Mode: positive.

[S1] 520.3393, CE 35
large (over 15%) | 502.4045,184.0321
Tentative composition C26H51NO7P+. This scan alone may not settle the call. The spectrum may be mixed. tR 4935 s.

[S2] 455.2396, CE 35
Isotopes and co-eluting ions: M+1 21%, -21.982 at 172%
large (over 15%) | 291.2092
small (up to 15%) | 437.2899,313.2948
Tentative composition C25H36NaO6+. tR 4936 s.
Structure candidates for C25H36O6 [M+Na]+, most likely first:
  30% hydrocortisone butyrate, CCCC(=O)OC1(C(=O)CO)CCC2C3CCC4=CC(=O)CCC4(C)C3C(O)CC21C
  70% not listed

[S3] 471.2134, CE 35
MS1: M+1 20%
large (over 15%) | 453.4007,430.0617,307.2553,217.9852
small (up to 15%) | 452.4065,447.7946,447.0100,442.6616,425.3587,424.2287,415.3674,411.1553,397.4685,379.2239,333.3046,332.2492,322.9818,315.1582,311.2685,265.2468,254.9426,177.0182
Tentative composition C25H36KO6+. Another ion of the same compound would help confirm this. Much of the strong signal is not assigned to this ion. tR 4937 s.

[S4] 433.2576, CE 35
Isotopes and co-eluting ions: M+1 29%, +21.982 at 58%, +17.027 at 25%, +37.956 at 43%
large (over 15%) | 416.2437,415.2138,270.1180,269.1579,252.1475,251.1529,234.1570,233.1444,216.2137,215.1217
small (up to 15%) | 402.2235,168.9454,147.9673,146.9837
Tentative composition C25H37O6+. This scan alone may not settle the call. Much of the strong signal is not assigned to this ion. tR 4937 s.

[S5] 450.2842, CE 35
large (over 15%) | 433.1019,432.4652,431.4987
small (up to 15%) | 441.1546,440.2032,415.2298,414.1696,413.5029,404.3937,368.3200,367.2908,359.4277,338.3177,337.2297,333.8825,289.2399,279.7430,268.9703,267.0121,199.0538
Tentative composition C25H40NO6+. Another ion of the same compound would help confirm this. Much of the strong signal is not assigned to this ion. The spectrum may be mixed. tR 4937 s.

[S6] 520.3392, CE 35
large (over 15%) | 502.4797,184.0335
Tentative composition C26H51NO7P+. This scan alone may not settle the call. Much of the strong signal is not assigned to this ion. The spectrum may be mixed. tR 4938 s.

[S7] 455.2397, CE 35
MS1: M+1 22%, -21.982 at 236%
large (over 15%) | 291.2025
Tentative composition C25H36NaO6+. Another ion of the same compound would help confirm this. Much of the strong signal is not assigned to this ion. tR 4938 s.

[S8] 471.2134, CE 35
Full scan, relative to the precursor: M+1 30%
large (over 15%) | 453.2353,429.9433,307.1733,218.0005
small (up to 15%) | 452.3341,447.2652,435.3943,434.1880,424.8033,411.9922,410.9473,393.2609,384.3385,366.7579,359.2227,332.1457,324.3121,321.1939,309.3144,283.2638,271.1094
Tentative composition C25H36KO6+. Another ion of the same compound would help confirm this. Much of the strong signal is not assigned to this ion. tR 4939 s.

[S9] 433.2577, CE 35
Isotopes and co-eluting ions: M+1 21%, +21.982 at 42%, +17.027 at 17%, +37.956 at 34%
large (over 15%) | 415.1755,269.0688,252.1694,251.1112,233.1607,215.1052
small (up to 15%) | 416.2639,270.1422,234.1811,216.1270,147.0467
Tentative composition C25H37O6+. This scan alone may not settle the call. Much of the strong signal is not assigned to this ion. tR 4939 s.

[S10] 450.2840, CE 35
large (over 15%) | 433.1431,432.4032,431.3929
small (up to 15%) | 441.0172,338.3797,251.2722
Tentative composition C25H40NO6+. Another ion of the same compound would help confirm this. Much of the strong signal is not assigned to this ion. The spectrum may be mixed. tR 4939 s.

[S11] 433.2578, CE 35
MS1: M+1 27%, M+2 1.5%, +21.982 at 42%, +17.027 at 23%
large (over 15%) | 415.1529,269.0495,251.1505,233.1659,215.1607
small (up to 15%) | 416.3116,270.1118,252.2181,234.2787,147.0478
Tentative composition C25H37O6+. This scan alone may not settle the call. Much of the strong signal is not assigned to this ion. tR 4940 s.

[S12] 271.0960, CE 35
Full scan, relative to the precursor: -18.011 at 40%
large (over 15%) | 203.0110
Tentative composition C16H15O4+. This scan alone may not settle the call. Much of the strong signal is not assigned to this ion. tR 4941 s.

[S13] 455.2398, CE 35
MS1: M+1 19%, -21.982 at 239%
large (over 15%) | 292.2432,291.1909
Tentative composition C25H36NaO6+. Another ion of the same compound would help confirm this. tR 4941 s.

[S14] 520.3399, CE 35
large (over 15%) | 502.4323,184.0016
Tentative composition C26H51NO7P+. This scan alone may not settle the call. The spectrum may be mixed. tR 4941 s.

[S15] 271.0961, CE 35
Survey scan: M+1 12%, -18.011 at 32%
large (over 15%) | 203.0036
Tentative composition C16H15O4+. This scan alone may not settle the call. Much of the strong signal is not assigned to this ion. tR 4942 s.

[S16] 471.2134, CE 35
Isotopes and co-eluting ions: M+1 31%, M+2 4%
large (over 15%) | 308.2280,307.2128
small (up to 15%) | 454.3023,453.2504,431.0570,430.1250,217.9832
Tentative composition C25H36KO6+. Another ion of the same compound would help confirm this. tR 4943 s.
Peaks:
  307.2128: C15H31O6+

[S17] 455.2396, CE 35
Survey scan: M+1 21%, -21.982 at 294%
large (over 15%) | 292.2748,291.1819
Tentative composition C25H36NaO6+. Another ion of the same compound would help confirm this. tR 4943 s.

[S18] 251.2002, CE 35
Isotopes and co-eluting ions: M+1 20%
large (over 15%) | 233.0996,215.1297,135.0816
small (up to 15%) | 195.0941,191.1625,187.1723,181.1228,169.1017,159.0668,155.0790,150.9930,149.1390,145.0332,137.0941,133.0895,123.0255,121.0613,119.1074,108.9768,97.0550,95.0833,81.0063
Formula: undetermined. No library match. tR 4945 s.

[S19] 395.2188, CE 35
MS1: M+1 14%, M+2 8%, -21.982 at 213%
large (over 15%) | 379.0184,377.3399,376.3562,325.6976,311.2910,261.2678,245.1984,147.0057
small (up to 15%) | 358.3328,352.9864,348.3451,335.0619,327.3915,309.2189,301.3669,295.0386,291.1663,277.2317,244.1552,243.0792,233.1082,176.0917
Neutral losses: C3H2O3 to 309.2189. Formula: undetermined. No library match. tR 4951 s.

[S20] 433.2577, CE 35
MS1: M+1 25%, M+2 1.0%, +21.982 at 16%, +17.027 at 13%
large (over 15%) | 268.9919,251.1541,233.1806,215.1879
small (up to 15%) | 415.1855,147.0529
Tentative composition C25H37O6+. This scan alone may not settle the call. Much of the strong signal is not assigned to this ion. tR 4955 s.

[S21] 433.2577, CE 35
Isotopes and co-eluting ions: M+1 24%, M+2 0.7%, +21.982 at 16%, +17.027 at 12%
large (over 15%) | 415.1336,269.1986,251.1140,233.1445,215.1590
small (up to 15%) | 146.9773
Tentative composition C25H37O6+. This scan alone may not settle the call. Much of the strong signal is not assigned to this ion. tR 4958 s.

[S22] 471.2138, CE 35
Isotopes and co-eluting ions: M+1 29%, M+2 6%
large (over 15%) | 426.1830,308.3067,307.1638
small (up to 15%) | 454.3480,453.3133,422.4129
Tentative composition C25H36KO6+. Another ion of the same compound would help confirm this. Much of the strong signal is not assigned to this ion. tR 4960 s.

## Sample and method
Listed for the study as a whole: Petroselinum crispum, blank sample
Instrument: LTQ-FT (Thermo Fisher Scientific)
Sample metadata: organism: Petroselinum crispum; cultivar: Paramount; tissue: shoot; treatment: cultivation shelf grown
Project: LC-MS analysis of parsley
